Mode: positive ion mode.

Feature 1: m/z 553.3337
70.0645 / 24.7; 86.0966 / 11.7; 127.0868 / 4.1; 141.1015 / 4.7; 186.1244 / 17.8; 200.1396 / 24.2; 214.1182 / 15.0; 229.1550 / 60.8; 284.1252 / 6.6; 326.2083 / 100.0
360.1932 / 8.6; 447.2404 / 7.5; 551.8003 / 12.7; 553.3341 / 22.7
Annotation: [M+H]+ of C26H44N6O7; a weak lead is CCC(C)C(NC(=O)C(N)CC(N)=O)C(=O)N1CCCC1C(=O)N1CCCC1C(=O)NC(CC(C)C)C(=O)O or something close to it. Class: Polypeptides. Confidence 0.52. Eluted at 5.3 min.
Candidates for C26H44N6O7 [M+H]+, with the chance of each: CCC(C)C(NC(=O)C(N)CC(N)=O)C(=O)N1CCCC1C(=O)N1CCCC1C(=O)NC(CC(C)C)C(=O)O (0.30) | CCC(C)C(NC(=O)C1CCCN1C(=O)C1CCCN1C(=O)C(NC(=O)C(N)CC(N)=O)C(C)CC)C(=O)O (in silico) (0.10) | not listed (0.60)
Peak formulas, by exact mass: 553.3341 C26H45N6O7+ precursor | 229.1550 C11H21N2O3+ | 214.1182 C9H16N3O3+ | 200.1396 C9H18N3O2+ | 186.1244 C8H16N3O2+ | 141.1015 C7H13N2O+ | 127.0868 C6H11N2O+ | 86.0966 C5H12N+ | 70.0645 C4H8N+

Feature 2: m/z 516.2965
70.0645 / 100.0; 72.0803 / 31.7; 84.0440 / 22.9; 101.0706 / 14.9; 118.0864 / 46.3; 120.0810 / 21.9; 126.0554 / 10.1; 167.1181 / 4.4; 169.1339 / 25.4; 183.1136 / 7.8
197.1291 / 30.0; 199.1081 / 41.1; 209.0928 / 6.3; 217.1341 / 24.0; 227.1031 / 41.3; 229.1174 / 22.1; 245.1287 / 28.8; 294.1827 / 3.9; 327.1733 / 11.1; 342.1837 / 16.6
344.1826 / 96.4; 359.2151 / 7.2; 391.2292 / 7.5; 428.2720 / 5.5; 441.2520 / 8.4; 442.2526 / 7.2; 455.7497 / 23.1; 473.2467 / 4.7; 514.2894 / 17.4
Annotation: Small ions: 120.0810 C8H10N+, 118.0864 C5H12NO2+, 101.0706 C4H9N2O+, 72.0803 C4H10N+, 70.0645 C4H8N+. Eluted at 6.2 min.

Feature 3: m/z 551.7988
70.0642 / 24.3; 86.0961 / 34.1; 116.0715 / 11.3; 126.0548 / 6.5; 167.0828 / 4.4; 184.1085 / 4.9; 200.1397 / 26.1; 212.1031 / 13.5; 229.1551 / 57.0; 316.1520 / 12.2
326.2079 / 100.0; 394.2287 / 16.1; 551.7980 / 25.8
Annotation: Small ions: 116.0715 C5H10NO2+, 86.0961 C5H12N+, 70.0642 C4H8N+. Eluted at 5.3 min.

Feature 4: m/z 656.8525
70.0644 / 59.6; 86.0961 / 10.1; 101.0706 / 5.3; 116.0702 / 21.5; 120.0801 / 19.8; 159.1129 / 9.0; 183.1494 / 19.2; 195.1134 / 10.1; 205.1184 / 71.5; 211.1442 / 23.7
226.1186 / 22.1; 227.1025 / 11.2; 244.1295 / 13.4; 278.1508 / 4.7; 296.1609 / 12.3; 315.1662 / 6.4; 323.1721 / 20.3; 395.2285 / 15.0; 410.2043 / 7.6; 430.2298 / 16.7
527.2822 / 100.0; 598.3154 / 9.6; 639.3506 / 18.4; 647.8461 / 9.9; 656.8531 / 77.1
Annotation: Small ions: 116.0702 C5H10NO2+, 101.0706 C4H9N2O+, 86.0961 C5H12N+, 70.0644 C4H8N+. Eluted at 6.4 min.

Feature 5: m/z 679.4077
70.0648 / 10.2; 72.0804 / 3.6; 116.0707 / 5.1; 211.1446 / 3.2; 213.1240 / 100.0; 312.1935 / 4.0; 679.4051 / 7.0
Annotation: Small ions: 116.0707 C5H10NO2+, 70.0648 C4H8N+. Eluted at 5.9 min.

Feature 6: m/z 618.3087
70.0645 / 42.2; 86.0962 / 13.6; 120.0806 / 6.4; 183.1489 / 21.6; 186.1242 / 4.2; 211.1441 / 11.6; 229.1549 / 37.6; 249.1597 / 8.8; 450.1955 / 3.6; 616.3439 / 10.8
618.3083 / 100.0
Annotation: Small ions: 86.0962 C5H12N+, 70.0645 C4H8N+. Eluted at 6.2 min.

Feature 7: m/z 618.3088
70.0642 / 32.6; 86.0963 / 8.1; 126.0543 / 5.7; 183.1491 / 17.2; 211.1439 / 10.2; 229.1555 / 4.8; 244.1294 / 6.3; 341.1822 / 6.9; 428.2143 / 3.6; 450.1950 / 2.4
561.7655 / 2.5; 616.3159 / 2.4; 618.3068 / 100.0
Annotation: Small ions: 86.0963 C5H12N+, 70.0642 C4H8N+. Eluted at 5.7 min.

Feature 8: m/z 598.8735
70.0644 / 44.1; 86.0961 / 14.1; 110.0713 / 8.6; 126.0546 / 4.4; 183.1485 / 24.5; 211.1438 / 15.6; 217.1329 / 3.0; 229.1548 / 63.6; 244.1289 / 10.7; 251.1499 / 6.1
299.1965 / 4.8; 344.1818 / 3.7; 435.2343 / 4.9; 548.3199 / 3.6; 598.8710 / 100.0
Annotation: Small ions: 86.0961 C5H12N+, 70.0644 C4H8N+. Eluted at 7.0 min.

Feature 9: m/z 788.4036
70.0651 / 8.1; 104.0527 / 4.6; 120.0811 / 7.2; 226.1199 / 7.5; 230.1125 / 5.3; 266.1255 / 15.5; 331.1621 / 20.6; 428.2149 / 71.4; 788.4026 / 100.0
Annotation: Small ions: 120.0811 C8H10N+, 70.0651 C4H8N+. Eluted at 5.8 min.

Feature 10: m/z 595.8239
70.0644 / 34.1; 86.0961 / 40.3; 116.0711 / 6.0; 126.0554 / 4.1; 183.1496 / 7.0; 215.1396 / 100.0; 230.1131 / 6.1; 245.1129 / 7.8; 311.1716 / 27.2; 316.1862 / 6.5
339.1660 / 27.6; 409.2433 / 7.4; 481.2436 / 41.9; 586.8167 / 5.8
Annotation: Small ions: 116.0711 C5H10NO2+, 86.0961 C5H12N+, 70.0644 C4H8N+. Eluted at 6.0 min.

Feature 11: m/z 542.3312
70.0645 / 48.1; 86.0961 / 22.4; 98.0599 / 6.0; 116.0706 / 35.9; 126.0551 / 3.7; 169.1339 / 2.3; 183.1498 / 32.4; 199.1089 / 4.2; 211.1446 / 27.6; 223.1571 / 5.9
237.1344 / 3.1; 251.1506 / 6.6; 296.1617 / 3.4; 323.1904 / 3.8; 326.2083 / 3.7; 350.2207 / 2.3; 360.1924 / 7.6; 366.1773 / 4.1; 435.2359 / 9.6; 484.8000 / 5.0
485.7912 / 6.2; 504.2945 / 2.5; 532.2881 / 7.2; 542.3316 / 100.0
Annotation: Small ions: 116.0706 C5H10NO2+, 86.0961 C5H12N+, 70.0645 C4H8N+. Eluted at 6.2 min.

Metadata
Sample origin: Burkholderia dolosa
Acquired on: impact II
Preparation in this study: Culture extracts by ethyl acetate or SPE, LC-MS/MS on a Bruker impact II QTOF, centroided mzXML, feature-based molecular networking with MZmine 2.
Strain: AU0645
Time: 48 h
Extract: solid-phase extraction
Medium: LB
Study: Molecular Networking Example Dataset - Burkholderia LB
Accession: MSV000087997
